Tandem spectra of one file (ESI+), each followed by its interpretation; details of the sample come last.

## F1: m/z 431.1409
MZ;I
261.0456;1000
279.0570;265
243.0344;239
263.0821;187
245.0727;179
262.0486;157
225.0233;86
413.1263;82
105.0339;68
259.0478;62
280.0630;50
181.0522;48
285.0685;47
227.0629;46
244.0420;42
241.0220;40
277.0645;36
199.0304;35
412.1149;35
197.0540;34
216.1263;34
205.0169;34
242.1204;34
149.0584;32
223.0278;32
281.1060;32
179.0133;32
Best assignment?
Candidate ion formulas, none certain: C16H23N4O10+ 0.28; C20H23N4O5S+ 0.14. Observed at 3.6 min.

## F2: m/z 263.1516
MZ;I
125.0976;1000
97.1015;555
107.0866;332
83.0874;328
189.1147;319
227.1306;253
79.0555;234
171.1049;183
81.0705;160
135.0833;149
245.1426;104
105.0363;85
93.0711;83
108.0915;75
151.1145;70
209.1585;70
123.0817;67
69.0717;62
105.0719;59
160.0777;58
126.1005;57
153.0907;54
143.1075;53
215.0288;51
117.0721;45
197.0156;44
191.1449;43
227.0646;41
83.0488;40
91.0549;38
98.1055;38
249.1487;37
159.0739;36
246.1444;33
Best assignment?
Likely the lipid MG 9:1;O2 (C12H22O6, [M+H]+). (p = 0.75). Observed at 3.4 min.
Assigned peaks: m/z 227.1306 C12H19O4+ (2 H2O lost); m/z 189.1147 C9H17O4+ (C3H6O2 lost); m/z 153.0907 C9H13O2+ (C3H10O4 lost); m/z 143.1075 C8H15O2+ (C4H8O4 lost); m/z 125.0976 C8H13O+ (C4H10O5 lost); m/z 123.0817 C8H11O+ (C4H12O5 lost); m/z 117.0721 C9H9+ (C3H14O6 lost); m/z 107.0866 C8H11+ (C4H12O6 lost); m/z 105.0719 C8H9+ (C4H14O6 lost); m/z 97.1015 C7H13+ (C5H10O6 lost); m/z 93.0711 C7H9+ (C5H14O6 lost); m/z 83.0874 C6H11+ (C6H12O6 lost); m/z 81.0705 C6H9+ (C6H14O6 lost); m/z 79.0555 C6H7+ (C6H16O6 lost); m/z 69.0717 C5H9+ (C7H14O6 lost)

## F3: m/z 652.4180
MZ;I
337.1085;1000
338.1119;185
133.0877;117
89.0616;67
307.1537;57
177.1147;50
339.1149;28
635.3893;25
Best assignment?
Ion formula probably C28H62NO15+. Observed at 3.5 min.

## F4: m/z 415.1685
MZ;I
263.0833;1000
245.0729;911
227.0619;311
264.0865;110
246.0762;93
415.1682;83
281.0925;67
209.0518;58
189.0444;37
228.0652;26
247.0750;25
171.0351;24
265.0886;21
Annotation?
Candidate ion formulas, none certain: C22H27N2O4S+ 0.51. The first would be C22H26N2O4S as [M+H]+. Observed at 3.5 min.

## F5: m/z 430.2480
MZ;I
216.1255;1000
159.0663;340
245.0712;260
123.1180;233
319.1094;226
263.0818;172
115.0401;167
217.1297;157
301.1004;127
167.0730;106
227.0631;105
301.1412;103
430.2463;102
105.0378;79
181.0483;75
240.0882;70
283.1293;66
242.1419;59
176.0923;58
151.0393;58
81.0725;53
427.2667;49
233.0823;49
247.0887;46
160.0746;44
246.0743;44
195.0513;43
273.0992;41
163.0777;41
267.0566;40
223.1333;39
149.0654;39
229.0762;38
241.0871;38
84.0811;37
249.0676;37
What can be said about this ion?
[M+H]+ of C21H35NO8; a weak lead is COC(=O)CCC(=O)OCCN1C(C)(C)CC(OC(=O)CCC(=O)OC)CC1(C)C or something close to it. (p = 0.51). Observed at 3.4 min.
Chance of each structure for C21H35NO8 [M+H]+: COC(=O)CCC(=O)OCCN1C(C)(C)CC(OC(=O)CCC(=O)OC)CC1(C)C, p=34%; CC1(C)CC(OC(=O)CCCC(=O)O)CC(C)(C)N1CCOC(=O)CCCC(=O)O (in silico), p=7%; other, p=59%
Assigned peaks: m/z 430.2463 C21H36NO8+ (precursor); m/z 301.1412 C18H21O4+ (C3H15NO4 lost); m/z 273.0992 C12H17O7+ (C9H19NO lost); m/z 242.1419 C12H20NO4+ (C9H16O4 lost); m/z 240.0882 C11H14NO5+ (C10H22O3 lost); m/z 233.0823 C13H13O4+ (C8H23NO4 lost); m/z 216.1255 C10H18NO4+; m/z 195.0513 C6H11O7+; m/z 181.0483 C9H9O4+; m/z 176.0923 C7H14NO4+; m/z 163.0777 C10H11O2+; m/z 160.0746 C10H10NO+; m/z 159.0663 C7H11O4+; m/z 151.0393 C8H7O3+; m/z 123.1180 C9H15+; m/z 115.0401 C5H7O3+

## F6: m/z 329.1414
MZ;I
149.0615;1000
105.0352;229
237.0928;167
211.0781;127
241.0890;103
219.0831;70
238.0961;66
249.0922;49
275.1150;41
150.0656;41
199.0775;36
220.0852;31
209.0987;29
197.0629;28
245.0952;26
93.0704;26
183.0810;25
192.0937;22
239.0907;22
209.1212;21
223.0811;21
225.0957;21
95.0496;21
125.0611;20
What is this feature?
Likely formula C19H20O5 ([M+H]+, ion C19H21O5+). This scan alone may not settle the call. (p = 0.80). Observed at 3.5 min.
Chance of each structure for C19H20O5 [M+H]+: O=C1CCc2ccc(O)c(c2)-c2cc(ccc2O)CC(O)C(O)C1, p=9%; Casuarinondiol, O=C1CCC(O)Cc2ccc(O)c(c2)-c2cc(ccc2O)CC1O, p=6%; O=C1CCc2ccc(O)c(c2)-c2cc(ccc2O)CC(O)CC1O, p=5%; other, p=80%
Assigned peaks: m/z 249.0922 C17H13O2+ (C2H8O3 lost); m/z 241.0890 C15H13O3+ (C4H8O2 lost); m/z 237.0928 C16H13O2+ (C3H8O3 lost); m/z 219.0831 C16H11O+ (C3H10O4 lost); m/z 211.0781 C14H11O2+ (C5H10O3 lost); m/z 149.0615 C9H9O2+ (C10H12O3 lost); m/z 105.0352 C7H5O+

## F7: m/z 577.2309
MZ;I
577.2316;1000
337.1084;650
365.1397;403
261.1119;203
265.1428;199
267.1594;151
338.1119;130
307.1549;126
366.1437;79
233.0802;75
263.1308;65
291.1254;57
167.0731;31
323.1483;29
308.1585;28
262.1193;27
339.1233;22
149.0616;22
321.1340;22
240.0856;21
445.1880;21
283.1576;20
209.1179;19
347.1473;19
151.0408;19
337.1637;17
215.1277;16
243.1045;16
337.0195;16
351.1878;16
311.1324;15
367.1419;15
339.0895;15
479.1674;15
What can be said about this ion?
[M+Na]+ of C27H38O12; a weak lead is Ssioriside, COc1cc(CC(CO)C(COC2OCC(O)C(O)C2O)Cc2cc(OC)c(O)c(OC)c2)cc(OC)c1O or something close to it. Another ion of the same compound would help confirm this. (p = 0.50). Observed at 3.5 min.
Assigned peaks: m/z 577.2316 C27H38NaO12+ (precursor); m/z 291.1254 C16H19O5+; m/z 263.1308 C15H19O4+

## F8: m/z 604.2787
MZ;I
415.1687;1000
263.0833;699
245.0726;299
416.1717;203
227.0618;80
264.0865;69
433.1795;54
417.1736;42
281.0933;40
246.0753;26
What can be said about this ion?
Ion formula probably C30H39N5NaO7+. Another ion of the same compound would help confirm this. (p = 0.73). Observed at 3.6 min.

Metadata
Organism or sample type: Homo sapiens
Acquired on: maXis
Preparation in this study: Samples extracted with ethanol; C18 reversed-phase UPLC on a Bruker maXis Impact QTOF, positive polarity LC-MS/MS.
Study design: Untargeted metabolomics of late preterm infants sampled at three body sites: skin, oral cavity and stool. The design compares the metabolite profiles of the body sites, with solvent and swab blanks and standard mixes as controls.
Method: C18 RP-UPLC maXis Impact positive mode
Clinical group: healthy late preterm infant
Material: oral cavity swab
